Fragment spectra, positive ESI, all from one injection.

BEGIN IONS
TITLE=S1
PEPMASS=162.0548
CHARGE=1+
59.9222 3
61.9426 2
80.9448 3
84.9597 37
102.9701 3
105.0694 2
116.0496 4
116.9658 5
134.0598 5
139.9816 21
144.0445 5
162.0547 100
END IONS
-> Ion formula probably C9H8NO2+. Retention 2.0 min.

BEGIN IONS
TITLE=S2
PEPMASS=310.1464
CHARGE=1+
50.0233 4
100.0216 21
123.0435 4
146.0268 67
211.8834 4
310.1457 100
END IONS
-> Ion formula probably C16H24NO3S+. Retention 1.9 min.

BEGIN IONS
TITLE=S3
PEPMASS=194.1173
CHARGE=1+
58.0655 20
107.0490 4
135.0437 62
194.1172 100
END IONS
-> [M]+ of C11H16NO2; best candidate, uncertain: (4-carboxyphenyl)methyl-trimethylazanium, C[N+](C)(C)Cc1ccc(C(=O)O)cc1. Retention 2.0 min.
Possible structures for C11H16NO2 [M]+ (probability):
58% (4-carboxyphenyl)methyl-trimethylazanium, C[N+](C)(C)Cc1ccc(C(=O)O)cc1
6% (3-carboxyphenyl)methyl-trimethylazanium, C[N+](C)(C)Cc1cccc(C(=O)O)c1
36% not listed

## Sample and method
Organism or sample type: Rattus
Acquired on: Q Exactive
Preparation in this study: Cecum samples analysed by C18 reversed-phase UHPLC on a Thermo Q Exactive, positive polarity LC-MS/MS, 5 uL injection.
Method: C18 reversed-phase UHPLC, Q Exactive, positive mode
Material: cecum
Project: SEED - Rat Cecum
Keywords: SEED, CMI, rat, cecum
